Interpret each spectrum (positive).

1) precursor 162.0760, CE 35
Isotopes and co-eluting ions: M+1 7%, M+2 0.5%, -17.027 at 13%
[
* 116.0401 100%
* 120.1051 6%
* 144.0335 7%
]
Tentative composition C6H12NO4+. This scan alone may not settle the call. Much of the strong signal is not assigned to this ion. Observed at 10.3 min.

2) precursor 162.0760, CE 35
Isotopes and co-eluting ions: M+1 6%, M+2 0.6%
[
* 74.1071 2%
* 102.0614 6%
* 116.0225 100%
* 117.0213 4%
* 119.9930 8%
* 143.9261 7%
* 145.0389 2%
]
Composition C6H12NO4+; not identified further. This scan alone may not settle the call. Much of the strong signal is not assigned to this ion. Observed at 10.3 min.

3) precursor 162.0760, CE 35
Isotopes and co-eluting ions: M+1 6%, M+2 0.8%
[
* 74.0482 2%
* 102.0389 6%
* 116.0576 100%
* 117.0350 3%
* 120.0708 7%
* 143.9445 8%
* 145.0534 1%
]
Composition C6H12NO4+; not identified further. This scan alone may not settle the call. Much of the strong signal is not assigned to this ion. Observed at 10.3 min.

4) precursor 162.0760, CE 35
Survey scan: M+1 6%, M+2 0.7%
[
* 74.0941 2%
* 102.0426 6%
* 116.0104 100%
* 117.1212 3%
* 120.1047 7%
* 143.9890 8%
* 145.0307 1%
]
Composition C6H12NO4+; not identified further. This scan alone may not settle the call. Estimated probability 0.98. Observed at 10.3 min.

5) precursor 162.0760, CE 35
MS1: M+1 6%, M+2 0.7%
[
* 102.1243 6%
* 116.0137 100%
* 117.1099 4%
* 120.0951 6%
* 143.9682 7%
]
Composition C6H12NO4+; not identified further. This scan alone may not settle the call. Much of the strong signal is not assigned to this ion. Observed at 10.3 min.

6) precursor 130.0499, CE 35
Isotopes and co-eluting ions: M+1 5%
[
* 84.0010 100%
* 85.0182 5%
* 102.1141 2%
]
Tentative composition C5H8NO3+. This scan alone may not settle the call. Much of the strong signal is not assigned to this ion. Observed at 10.4 min.

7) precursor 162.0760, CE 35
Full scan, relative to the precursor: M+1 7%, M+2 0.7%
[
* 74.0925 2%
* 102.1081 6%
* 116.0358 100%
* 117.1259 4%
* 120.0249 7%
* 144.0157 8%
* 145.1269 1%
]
Composition C6H12NO4+; not identified further. This scan alone may not settle the call. Estimated probability 0.98. Observed at 10.4 min.
Assigned peaks: m/z 116.0358 C4H6NO3+ loss of C2H6O
Structure candidates for C6H11NO4 [M+H]+, most likely first: CC(CC(N)C(=O)O)C(=O)O (0.23) | none of these (0.77)

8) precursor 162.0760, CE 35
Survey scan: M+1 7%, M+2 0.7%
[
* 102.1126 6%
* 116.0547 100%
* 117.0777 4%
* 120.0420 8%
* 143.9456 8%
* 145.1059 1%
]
Composition C6H12NO4+; not identified further. This scan alone may not settle the call. Much of the strong signal is not assigned to this ion. Observed at 10.4 min.

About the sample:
Source given for the study: Cucurbita maxima
Instrument: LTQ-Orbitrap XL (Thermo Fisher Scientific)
Sample: organism: Cucurbita maxima; isolate: KDRI2022_SE67_CM0001; tissue: fruit; treatment: boiled
Project: LC-MS analysis of boiled squash
